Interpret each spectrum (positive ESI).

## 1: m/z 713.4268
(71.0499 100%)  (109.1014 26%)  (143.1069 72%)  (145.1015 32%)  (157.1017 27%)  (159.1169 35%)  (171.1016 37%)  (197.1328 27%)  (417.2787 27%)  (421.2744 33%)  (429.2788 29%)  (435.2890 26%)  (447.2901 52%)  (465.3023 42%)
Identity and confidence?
Ranked ion formulas (unconfirmed): C41H61O10+ (score 0.54, explains 100%). The first would be C41H60O10 as [M+H]+. Assuming C41H61O10+: fragments: 465.3023 C30H41O4+, 447.2901 C30H39O3+, 435.2890 C29H39O3+, 429.2788 C30H37O2+, 421.2744 C28H37O3+, 417.2787 C29H37O2+, 197.1328 C15H17+, 171.1016 C9H15O3+, 157.1017 C12H13+, 145.1015 C11H13+, 143.1069 C8H15O2+, 109.1014 C8H13+, 71.0499 C4H7O+. Retention 6.4 min.

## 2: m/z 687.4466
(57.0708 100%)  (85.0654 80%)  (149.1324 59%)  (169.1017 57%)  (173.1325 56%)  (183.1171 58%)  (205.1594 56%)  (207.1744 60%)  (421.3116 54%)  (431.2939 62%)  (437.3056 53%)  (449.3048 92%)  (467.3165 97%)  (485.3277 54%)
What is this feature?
Tentative composition C40H63O9+. This ion alone may not settle the call. Retention 7.2 min.
Peaks: 57.0708 C4H9+; 85.0654 C5H9O+; 169.1017 C13H13+; 183.1171 C14H15+; 207.1744 C14H23O+; 421.3116 C29H41O2+; 437.3056 C29H41O3+; 449.3048 C30H41O3+; 467.3165 C30H43O4+; 485.3277 C30H45O5+

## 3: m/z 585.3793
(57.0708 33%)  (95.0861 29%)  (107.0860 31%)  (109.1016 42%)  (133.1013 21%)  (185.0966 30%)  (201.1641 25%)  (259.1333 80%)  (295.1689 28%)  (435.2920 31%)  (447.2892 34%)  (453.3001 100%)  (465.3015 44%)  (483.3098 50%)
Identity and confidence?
Tentative composition C35H53O7+. Retention 6.8 min.
Peaks: 57.0708 C4H9+; 95.0861 C7H11+; 107.0860 C8H11+; 109.1016 C8H13+; 185.0966 C13H13O+; 259.1333 C16H19O3+; 295.1689 C20H23O2+; 435.2920 C29H39O3+; 453.3001 C29H41O4+; 465.3015 C30H41O4+; 483.3098 C30H43O5+

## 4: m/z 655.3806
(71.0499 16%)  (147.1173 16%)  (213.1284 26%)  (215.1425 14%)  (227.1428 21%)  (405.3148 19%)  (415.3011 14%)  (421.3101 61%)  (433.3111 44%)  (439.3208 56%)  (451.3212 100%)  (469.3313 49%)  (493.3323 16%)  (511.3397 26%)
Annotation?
Tentative composition C36H56NaO9+. This ion alone may not settle the call. Retention 7.1 min.
Peaks: 71.0499 C4H7O+; 213.1284 C15H17O+; 215.1425 C15H19O+; 227.1428 C16H19O+; 433.3111 C30H41O2+; 451.3212 C30H43O3+; 493.3323 C32H45O4+

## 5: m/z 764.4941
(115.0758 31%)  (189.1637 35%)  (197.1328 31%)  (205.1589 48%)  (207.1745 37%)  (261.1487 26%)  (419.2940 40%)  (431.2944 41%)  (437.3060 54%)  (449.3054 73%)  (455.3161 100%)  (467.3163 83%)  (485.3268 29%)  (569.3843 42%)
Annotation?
Tentative composition C42H70NO11+. Retention 7.0 min.
Peaks: 115.0758 C6H11O2+; 197.1328 C15H17+; 207.1745 C14H23O+; 261.1487 C16H21O3+; 419.2940 C29H39O2+; 437.3060 C29H41O3+; 455.3161 C29H43O4+; 467.3163 C30H43O4+; 485.3268 C30H45O5+; 569.3843 C35H53O6+

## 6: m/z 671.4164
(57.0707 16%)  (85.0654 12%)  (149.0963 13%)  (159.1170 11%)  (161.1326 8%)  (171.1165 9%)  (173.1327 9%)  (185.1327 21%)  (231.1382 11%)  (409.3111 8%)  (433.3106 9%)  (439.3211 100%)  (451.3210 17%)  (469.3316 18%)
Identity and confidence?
Ranked ion formulas (unconfirmed): C39H59O9+ (score 0.53, explains 100%). The first would be C39H58O9 as [M+H]+. Assuming C39H59O9+: fragment formulas: 469.3316 C30H45O4+, 451.3210 C30H43O3+, 439.3211 C29H43O3+, 433.3106 C30H41O2+, 409.3111 C28H41O2+, 231.1382 C15H19O2+, 185.1327 C14H17+, 171.1165 C13H15+, 149.0963 C10H13O+, 85.0654 C5H9O+, 57.0707 C4H9+. Retention 6.5 min.

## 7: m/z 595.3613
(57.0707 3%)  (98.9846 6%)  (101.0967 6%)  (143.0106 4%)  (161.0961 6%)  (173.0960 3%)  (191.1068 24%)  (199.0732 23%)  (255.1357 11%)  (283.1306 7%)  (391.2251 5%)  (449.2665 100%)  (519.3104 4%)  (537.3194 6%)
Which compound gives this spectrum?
Ranked ion formulas (unconfirmed): C29H56O10P+ (score 0.76, explains 100%); C34H52NaO7+ (score 0.20, explains 100%). The first would be C29H55O10P as [M+H]+. Assuming C29H56O10P+: fragment formulas: 537.3194 C26H50O9P+, 449.2665 C22H42O7P+, 391.2251 C19H36O6P+, 283.1306 C11H24O6P+, 255.1357 C10H24O5P+, 199.0732 C6H16O5P+, 191.1068 C12H15O2+, 161.0961 C11H13O+, 101.0967 C6H13O+, 98.9846 H4O4P+. Retention 8.1 min.

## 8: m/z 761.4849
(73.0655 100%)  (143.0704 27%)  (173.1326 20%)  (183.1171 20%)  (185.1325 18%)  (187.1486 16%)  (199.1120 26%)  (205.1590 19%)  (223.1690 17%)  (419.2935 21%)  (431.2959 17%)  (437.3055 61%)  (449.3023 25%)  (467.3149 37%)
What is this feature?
Fragments with one fitting formula: 143.0704 C7H11O3+, 73.0655 C4H9O+. Retention 6.6 min.

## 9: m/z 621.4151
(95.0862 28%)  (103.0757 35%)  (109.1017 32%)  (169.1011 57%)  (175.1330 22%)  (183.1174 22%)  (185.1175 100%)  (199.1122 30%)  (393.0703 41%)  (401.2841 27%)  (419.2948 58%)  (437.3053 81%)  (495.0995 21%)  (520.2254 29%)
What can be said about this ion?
Tentative composition C39H57O6+. Retention 7.2 min.
Peaks: 95.0862 C7H11+; 103.0757 C5H11O2+; 109.1017 C8H13+; 169.1011 C13H13+; 175.1330 C9H19O3+; 183.1174 C14H15+; 185.1175 C10H17O3+; 199.1122 C14H15O+; 401.2841 C29H37O+; 419.2948 C29H39O2+; 437.3053 C29H41O3+

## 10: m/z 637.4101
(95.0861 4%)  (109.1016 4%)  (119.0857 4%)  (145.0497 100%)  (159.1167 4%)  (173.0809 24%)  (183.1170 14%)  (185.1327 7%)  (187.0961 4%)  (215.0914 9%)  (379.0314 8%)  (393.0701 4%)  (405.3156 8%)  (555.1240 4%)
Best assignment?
Ranked ion formulas (unconfirmed): C39H57O7+ (score 0.52, explains 81%). The first would be C39H56O7 as [M+H]+. Assuming C39H57O7+: assigned ions: 405.3156 C29H41O+, 215.0914 C10H15O5+, 185.1327 C14H17+, 183.1170 C14H15+, 173.0809 C8H13O4+, 145.0497 C6H9O4+, 95.0861 C7H11+. Retention 6.7 min.

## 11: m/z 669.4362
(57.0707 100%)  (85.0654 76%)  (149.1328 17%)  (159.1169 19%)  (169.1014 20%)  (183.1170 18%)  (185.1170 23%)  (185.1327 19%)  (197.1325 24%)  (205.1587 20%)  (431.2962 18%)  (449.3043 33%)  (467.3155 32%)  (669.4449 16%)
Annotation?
Tentative composition C40H61O8+. Retention 7.2 min.
Peaks: 57.0707 C4H9+; 85.0654 C5H9O+; 169.1014 C13H13+; 183.1170 C14H15+; 185.1170 C10H17O3+; 185.1327 C14H17+; 197.1325 C15H17+; 431.2962 C30H39O2+; 449.3043 C30H41O3+; 467.3155 C30H43O4+

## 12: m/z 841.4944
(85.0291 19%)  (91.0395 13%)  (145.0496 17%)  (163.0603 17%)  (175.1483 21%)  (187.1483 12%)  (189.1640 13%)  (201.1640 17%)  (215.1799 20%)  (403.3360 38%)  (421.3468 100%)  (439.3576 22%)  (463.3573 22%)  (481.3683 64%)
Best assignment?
Likely formula C44H72O15 ([M+H]+, ion C44H73O15+). Retention 6.4 min.
Peaks: 85.0291 C4H5O2+; 91.0395 C3H7O3+; 145.0496 C6H9O4+; 163.0603 C6H11O5+; 175.1483 C13H19+; 215.1799 C16H23+; 403.3360 C30H43+; 421.3468 C30H45O+; 439.3576 C30H47O2+; 463.3573 C32H47O2+; 481.3683 C32H49O3+

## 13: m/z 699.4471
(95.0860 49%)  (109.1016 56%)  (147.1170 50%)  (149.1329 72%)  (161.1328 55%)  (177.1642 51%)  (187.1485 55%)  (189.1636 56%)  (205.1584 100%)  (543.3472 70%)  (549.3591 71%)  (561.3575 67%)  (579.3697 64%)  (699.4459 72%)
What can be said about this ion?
Fragments with one fitting formula: 109.1016 C8H13+, 95.0860 C7H11+. Retention 6.5 min.

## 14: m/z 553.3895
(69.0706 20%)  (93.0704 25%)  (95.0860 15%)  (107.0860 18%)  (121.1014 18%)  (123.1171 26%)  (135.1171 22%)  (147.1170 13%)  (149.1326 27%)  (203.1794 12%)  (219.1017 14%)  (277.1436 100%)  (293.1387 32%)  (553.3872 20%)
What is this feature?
Tentatively CC(C)=CCCC1(C)C(CC=C(C)C)CC2(CC=C(C)C)C(=O)C3=C(OC(C(C)(C)O)C3)C1(C(=O)C(C)C)C2=O or a related isomer (C35H52O5, [M+H]+). Retention 7.8 min.
Peaks: 69.0706 C5H9+; 93.0704 C7H9+; 95.0860 C7H11+; 107.0860 C8H11+; 123.1171 C9H15+; 135.1171 C10H15+; 203.1794 C15H23+; 219.1017 C13H15O3+; 277.1436 C16H21O4+; 293.1387 C16H21O5+; 553.3872 C35H53O5+ precursor

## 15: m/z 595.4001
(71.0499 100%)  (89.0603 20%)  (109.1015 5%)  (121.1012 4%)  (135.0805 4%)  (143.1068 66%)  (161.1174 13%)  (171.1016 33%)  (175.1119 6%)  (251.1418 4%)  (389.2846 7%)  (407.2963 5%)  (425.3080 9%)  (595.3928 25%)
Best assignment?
Tentative composition C37H55O6+. Retention 6.5 min.
Peaks: 71.0499 C4H7O+; 109.1015 C8H13+; 135.0805 C9H11O+; 143.1068 C8H15O2+; 171.1016 C9H15O3+; 175.1119 C12H15O+; 389.2846 C28H37O+; 407.2963 C28H39O2+

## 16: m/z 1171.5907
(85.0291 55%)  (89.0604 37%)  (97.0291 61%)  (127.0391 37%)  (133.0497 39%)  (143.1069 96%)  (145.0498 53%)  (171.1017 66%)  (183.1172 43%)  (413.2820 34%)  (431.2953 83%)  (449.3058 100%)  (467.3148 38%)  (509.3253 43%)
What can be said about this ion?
Fragments with one fitting formula: 143.1069 C8H15O2+, 127.0391 C6H7O3+, 97.0291 C5H5O2+, 89.0604 C4H9O2+, 85.0291 C4H5O2+. Possible markers: 89.0604 (polyethylene glycol unit). Retention 7.2 min.

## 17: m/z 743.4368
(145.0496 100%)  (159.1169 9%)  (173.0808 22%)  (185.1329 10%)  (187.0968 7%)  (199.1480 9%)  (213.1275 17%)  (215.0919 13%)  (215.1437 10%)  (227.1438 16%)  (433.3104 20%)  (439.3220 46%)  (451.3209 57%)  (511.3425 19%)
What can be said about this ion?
Tentative composition C42H63O11+. Retention 6.6 min.
Peaks: 145.0496 C6H9O4+; 173.0808 C8H13O4+; 185.1329 C14H17+; 187.0968 C9H15O4+; 199.1480 C15H19+; 213.1275 C15H17O+; 215.0919 C10H15O5+; 215.1437 C15H19O+; 227.1438 C16H19O+; 433.3104 C30H41O2+; 439.3220 C29H43O3+; 451.3209 C30H43O3+; 511.3425 C32H47O5+

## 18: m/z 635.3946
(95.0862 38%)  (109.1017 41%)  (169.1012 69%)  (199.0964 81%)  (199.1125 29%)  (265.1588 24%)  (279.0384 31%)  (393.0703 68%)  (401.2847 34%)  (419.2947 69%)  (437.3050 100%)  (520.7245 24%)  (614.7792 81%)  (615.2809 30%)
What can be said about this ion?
Tentative composition C39H55O7+. Retention 6.7 min.
Peaks: 95.0862 C7H11+; 109.1017 C8H13+; 169.1012 C13H13+; 199.0964 C10H15O4+; 199.1125 C14H15O+; 265.1588 C19H21O+; 401.2847 C29H37O+; 419.2947 C29H39O2+; 437.3050 C29H41O3+

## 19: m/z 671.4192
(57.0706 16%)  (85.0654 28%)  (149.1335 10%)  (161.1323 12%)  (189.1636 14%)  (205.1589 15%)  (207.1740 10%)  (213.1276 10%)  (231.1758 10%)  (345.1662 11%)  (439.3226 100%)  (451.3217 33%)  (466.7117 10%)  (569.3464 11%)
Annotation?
Fragments with one fitting formula: 85.0654 C5H9O+, 57.0706 C4H9+. Retention 7.4 min.

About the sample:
Species: Jeffersonia diphylla
Instrument: Orbitrap Fusion
Study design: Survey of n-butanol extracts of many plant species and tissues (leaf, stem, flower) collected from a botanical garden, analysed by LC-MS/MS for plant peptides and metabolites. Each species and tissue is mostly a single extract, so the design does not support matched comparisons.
Setting: botanical garden, adult live plants
Material: leaf
Title: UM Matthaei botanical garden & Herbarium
